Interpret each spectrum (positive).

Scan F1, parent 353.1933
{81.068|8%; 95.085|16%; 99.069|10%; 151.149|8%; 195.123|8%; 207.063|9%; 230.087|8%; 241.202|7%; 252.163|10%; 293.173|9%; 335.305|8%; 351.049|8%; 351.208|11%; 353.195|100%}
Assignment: Composition C17H30NaO6+; not identified further. This scan alone may not settle the call. Elutes at 5.9 min.

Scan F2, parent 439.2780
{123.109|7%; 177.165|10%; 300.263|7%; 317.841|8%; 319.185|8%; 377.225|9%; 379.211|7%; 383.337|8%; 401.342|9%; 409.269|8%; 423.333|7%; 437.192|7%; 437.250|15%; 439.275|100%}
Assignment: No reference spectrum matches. No formula scored well. Losses from the precursor: CH2O to 409.269. Elutes at 5.8 min.

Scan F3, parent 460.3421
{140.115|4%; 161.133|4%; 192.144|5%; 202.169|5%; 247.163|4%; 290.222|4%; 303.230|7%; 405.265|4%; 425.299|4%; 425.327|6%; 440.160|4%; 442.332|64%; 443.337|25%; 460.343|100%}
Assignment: Best ion formula, uncertain: C28H46NO4+. Elutes at 5.7 min.
Fragment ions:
161.133 = C12H17+
442.332 = C28H44NO3+ (H2O lost)
460.343 = C28H46NO4+ precursor
Possible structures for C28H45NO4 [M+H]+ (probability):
CC1CC(O)C(C(C)C2CCC3C4=CC(=O)C5CC(O)CCC5(C)C4CC3C2(C)O)N(C)C1 0.06
CC1CC(O)C(C(C)C2CC=C3C4CC(=O)C5CC(O)CCC5(C)C4CC3C2(C)O)N(C)C1 0.04
other 0.90

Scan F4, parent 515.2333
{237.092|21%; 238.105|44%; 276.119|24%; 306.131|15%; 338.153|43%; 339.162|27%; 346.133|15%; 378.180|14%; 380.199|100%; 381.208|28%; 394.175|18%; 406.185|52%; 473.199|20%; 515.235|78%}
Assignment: Best ion formula, uncertain: C31H32FN2O4+. Elutes at 5.8 min.
Fragment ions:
276.119 = C19H15FN+
338.153 = C24H20NO+
378.180 = C28H23F+•
380.199 = C24H28O4+•
381.208 = C24H29O4+
394.175 = C28H23FO+•
406.185 = C28H23FN2+•
473.199 = C29H28FNO4+•
515.235 = C31H32FN2O4+ precursor
Possible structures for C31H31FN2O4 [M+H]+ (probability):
CC(C)c1c(C(=O)Nc2ccccc2)c(-c2ccccc2)c(-c2ccc(F)cc2)n1CCC(O)CC(=O)O 0.35
CC(C)c1c(C(=O)Nc2ccccc2)c(-c2ccccc2)c(-c2ccc(F)cc2)n1C(O)CCCC(=O)O 0.06
CC(C)c1c(C(=O)Nc2ccccc2)c(-c2ccccc2)c(-c2ccc(F)cc2)n1CCCC(O)C(=O)O 0.04
other 0.55

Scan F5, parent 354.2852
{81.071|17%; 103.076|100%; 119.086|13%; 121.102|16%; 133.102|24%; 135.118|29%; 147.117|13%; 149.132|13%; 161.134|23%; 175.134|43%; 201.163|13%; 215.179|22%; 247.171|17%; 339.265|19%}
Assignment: [M+NH4]+ of C17H36O6; best candidate, uncertain: CCCCOCCOCCOCOCCOCCOCCCC. This scan alone may not settle the call. Elutes at 5.5 min.
Fragment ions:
81.071 = C6H9+
103.076 = C5H11O2+
119.086 = C9H11+
121.102 = C9H13+
133.102 = C10H13+
135.118 = C10H15+
147.117 = C11H15+
149.132 = C11H17+
175.134 = C9H19O3+
Possible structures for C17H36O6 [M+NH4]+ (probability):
CCCCOCCOCCOCOCCOCCOCCCC 0.56
other 0.44

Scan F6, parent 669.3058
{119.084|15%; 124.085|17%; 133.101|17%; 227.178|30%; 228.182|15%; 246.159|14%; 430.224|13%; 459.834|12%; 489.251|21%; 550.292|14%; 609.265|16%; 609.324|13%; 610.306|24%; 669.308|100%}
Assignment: Best ion formula, uncertain: C31H50NaO14+. This scan alone may not settle the call. Elutes at 5.8 min.

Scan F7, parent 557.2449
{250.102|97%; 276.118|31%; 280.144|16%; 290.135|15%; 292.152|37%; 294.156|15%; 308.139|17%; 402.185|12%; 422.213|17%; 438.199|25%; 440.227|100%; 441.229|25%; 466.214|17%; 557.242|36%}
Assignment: Likely formula C33H33FN2O5 ([M+H]+, ion C33H34FN2O5+). Class: Pyrroles. Elutes at 5.3 min.
Fragment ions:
250.102 = C17H13FN+
276.118 = C19H15FN+
290.135 = C20H17FN+
438.199 = C30H27FO2+•
557.242 = C33H34FN2O5+ precursor
Possible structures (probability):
CC(C)c1c(C(=O)Nc2ccccc2)c(-c2ccccc2)c(-c2ccc(F)cc2)n1CCC(O)CC(=O)CC(=O)O as [M+H]+ 0.08
O-Hydroxyatorvastatin lactone, CC(C)c1c(C(=O)Nc2ccccc2O)c(-c2ccccc2)c(-c2ccc(F)cc2)n1CCC1CC(O)CC(=O)O1 as [M+H]+ 0.07
P-Hydroxyatorvastatin lactone, CC(C)c1c(C(=O)Nc2ccc(O)cc2)c(-c2ccccc2)c(-c2ccc(F)cc2)n1CCC1CC(O)CC(=O)O1 as [M+H]+ 0.04
para-Hydroxyatorvastatin, CC(C)c1c(C(=O)Nc2ccc(O)cc2)c(-c2ccccc2)c(-c2ccc(F)cc2)n1CCC(O)CC(O)CC(=O)O as [M+H-H2O]+ 0.04
other 0.77

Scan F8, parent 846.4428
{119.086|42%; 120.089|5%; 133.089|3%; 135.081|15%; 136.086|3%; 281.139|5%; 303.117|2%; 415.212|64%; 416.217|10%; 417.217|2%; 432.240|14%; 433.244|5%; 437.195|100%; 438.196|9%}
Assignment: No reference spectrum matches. No formula scored well. Fragments with one fitting formula: 135.081 C9H11O+, 119.086 C9H11+. Elutes at 5.3 min.

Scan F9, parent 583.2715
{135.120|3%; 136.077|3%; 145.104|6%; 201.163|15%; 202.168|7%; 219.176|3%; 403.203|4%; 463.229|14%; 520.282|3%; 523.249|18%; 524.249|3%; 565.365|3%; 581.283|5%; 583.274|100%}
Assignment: Best ion formula, uncertain: C27H44NaO12+. This scan alone may not settle the call. Elutes at 5.7 min.

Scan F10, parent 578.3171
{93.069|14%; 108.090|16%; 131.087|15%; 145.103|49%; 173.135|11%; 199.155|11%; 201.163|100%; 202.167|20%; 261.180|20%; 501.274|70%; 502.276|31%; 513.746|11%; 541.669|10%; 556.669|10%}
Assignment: Best ion formula, uncertain: C27H48NO12+. This scan alone may not settle the call. Elutes at 5.7 min.

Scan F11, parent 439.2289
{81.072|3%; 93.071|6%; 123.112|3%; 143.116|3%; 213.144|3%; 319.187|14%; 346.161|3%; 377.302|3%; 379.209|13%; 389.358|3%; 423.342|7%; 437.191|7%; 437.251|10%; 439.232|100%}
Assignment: Best ion formula, uncertain: C21H36NaO8+. This scan alone may not settle the call. Elutes at 5.8 min.

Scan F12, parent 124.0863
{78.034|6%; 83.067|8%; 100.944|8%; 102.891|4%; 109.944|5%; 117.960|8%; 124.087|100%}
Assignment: Composition C6H10N3+; not identified further. This scan alone may not settle the call. Elutes at 5.8 min.

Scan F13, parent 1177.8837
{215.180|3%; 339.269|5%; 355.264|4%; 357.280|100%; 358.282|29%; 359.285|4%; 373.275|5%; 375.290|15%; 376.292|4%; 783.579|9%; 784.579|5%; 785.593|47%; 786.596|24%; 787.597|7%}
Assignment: Best ion formula, uncertain: C71H122N2O9P+. This scan alone may not settle the call. Elutes at 5.5 min.
Fragment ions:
339.269 = C24H35O+
355.264 = C24H35O2+
357.280 = C24H37O2+
373.275 = C24H37O3+
375.290 = C24H39O3+
784.579 = C51H79NO3P+
786.596 = C51H81NO3P+

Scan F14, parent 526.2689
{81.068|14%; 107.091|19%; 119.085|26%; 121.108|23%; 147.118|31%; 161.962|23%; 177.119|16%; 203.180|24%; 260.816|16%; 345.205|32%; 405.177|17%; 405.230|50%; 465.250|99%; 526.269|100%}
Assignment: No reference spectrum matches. No formula scored well. Elutes at 5.9 min.

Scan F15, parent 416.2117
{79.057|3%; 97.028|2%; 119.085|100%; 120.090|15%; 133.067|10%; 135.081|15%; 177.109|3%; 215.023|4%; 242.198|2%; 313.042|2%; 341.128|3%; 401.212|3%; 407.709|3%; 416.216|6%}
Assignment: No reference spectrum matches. No formula scored well. Fragments with one fitting formula: 135.081 C9H11O+, 119.085 C9H11+. Elutes at 5.3 min.

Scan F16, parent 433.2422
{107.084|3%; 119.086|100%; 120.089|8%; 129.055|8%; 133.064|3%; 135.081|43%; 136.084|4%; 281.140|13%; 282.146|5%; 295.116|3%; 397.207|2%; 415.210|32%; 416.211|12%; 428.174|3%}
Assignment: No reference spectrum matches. No formula scored well. Fragments with one fitting formula: 135.081 C9H11O+, 119.086 C9H11+. Elutes at 5.3 min.

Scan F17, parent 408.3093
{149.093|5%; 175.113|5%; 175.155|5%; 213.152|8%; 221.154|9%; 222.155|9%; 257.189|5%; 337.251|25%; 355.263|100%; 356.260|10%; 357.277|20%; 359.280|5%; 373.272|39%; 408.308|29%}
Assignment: Best ion formula, uncertain: C24H42NO4+. Class: Steroids and steroid derivatives. Elutes at 5.5 min.
Fragment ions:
221.154 = C14H21O2+
355.263 = C24H35O2+ (2 H2O + NH3 lost)
356.260 = C23H34NO2+ (CH8O2 lost)
373.272 = C24H37O3+ (H2O + NH3 lost)
408.308 = C24H42NO4+ precursor

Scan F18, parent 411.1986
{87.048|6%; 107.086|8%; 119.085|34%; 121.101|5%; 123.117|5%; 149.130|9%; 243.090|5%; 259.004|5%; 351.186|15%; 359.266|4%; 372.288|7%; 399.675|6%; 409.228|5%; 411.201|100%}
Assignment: Best ion formula, uncertain: C19H32NaO8+. This scan alone may not settle the call. Elutes at 5.3 min.

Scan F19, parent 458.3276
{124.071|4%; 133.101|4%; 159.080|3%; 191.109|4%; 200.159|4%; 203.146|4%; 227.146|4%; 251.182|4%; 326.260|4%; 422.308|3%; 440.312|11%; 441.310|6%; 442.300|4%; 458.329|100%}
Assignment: Best ion formula, uncertain: C28H44NO4+. Elutes at 5.5 min.

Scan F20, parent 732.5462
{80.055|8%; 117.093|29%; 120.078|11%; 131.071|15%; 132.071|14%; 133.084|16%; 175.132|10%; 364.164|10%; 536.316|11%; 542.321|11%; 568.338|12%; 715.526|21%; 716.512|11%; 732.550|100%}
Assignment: Best ion formula, uncertain: C36H78NO13+. This scan alone may not settle the call. Elutes at 5.6 min.

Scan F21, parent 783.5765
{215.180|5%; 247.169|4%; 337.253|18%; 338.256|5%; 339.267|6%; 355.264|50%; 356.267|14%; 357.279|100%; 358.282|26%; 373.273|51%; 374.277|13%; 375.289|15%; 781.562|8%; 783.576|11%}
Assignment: Tentatively CC(CCC(=O)O)C1CCC2C3C(O)CC4CC(OC(=O)CCC(C)C5CCC6C7C(O)CC8CC(O)CCC8(C)C7CC(O)C56C)CCC4(C)C3CCC12C or a related isomer (C48H78O8, [M+H]+). Elutes at 5.5 min.
Fragment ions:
215.180 = C16H23+
247.169 = C16H23O2+
337.253 = C24H33O+
355.264 = C24H35O2+
357.279 = C24H37O2+
373.273 = C24H37O3+
375.289 = C24H39O3+
783.576 = C48H79O8+ precursor
Possible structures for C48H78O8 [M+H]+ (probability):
CC(CCC(=O)O)C1CCC2C3C(O)CC4CC(OC(=O)CCC(C)C5CCC6C7C(O)CC8CC(O)CCC8(C)C7CC(O)C56C)CCC4(C)C3CCC12C 0.38
CC(CCC(=O)OC1CCC2(C)C(C1)CC(O)C1C2CC(O)C2(C)C(C(C)CCC(=O)O)CCC12)C1CCC2C3CCC4CC(O)CCC4(C)C3CC(O)C12C 0.10
CC(CCC(=O)OC1CCC2(C)C(C1)CC(O)C1C2CC(O)C2(C)C(C(C)CCC(=O)O)CCC12)C1CCC2C3C(O)CC4CC(O)CCC4(C)C3CCC12C 0.07
other 0.45

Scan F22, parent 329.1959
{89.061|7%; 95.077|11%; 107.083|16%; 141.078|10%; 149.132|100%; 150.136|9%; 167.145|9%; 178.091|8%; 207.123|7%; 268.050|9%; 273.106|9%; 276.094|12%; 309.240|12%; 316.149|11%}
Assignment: Best ion formula, uncertain: C17H29O6+. Elutes at 5.3 min.
Fragment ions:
149.132 = C11H17+
207.123 = C9H19O5+

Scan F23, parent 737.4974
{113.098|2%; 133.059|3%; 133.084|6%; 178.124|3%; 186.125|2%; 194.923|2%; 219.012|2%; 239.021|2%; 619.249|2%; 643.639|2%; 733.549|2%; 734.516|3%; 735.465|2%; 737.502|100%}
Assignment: Best ion formula, uncertain: C36H74NaO13+. Another ion of the same compound would help confirm this. Elutes at 5.7 min.

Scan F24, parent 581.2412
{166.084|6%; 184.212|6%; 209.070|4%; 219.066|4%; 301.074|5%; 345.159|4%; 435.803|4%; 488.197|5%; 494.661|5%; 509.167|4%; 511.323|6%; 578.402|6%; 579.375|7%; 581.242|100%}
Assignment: Best ion formula, uncertain: C33H35FN2NaO5+. This scan alone may not settle the call. Elutes at 5.4 min.

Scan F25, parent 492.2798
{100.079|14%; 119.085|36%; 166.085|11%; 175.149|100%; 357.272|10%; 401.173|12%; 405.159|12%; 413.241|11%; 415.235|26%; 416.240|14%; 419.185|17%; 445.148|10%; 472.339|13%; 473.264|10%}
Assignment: Likely formula C23H38O10 ([M+NH4]+, ion C23H42NO10+). This scan alone may not settle the call. Elutes at 5.6 min.
Fragment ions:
119.085 = C9H11+
175.149 = C13H19+
415.235 = C21H35O8+ (C2H7NO2 lost)
416.240 = C21H36O8+•

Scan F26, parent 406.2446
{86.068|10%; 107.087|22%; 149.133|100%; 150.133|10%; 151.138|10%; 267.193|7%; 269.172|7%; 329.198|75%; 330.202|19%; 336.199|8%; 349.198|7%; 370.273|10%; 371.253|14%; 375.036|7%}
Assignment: Best ion formula, uncertain: C19H36NO8+. This scan alone may not settle the call. Elutes at 5.3 min.
Fragment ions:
107.087 = C8H11+
149.133 = C11H17+

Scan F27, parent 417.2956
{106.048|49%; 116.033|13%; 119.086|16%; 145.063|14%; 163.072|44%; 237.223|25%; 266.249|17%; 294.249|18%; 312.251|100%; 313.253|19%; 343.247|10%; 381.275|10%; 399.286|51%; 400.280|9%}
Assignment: Best ion formula, uncertain: C21H41N2O6+. This scan alone may not settle the call. Elutes at 5.7 min.

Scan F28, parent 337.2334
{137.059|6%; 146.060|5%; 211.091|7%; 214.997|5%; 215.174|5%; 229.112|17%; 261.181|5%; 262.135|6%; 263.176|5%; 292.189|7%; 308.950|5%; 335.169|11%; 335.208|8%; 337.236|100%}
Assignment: Best ion formula, uncertain: C18H34NaO4+. Another ion of the same compound would help confirm this. Elutes at 5.6 min.

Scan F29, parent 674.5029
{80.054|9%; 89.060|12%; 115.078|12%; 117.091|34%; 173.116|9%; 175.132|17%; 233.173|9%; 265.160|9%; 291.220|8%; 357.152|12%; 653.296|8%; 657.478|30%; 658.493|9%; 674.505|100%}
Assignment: Best ion formula, uncertain: C33H72NO12+. This scan alone may not settle the call. Elutes at 5.4 min.

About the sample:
Organism or sample type: Homo sapiens
Instrument: maXis impact HD
Material: stool (fecal swab)
Extract: 90% ethanol-water
Method: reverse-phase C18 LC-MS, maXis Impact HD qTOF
Title: American Gut Phase 1 - Metabolomics
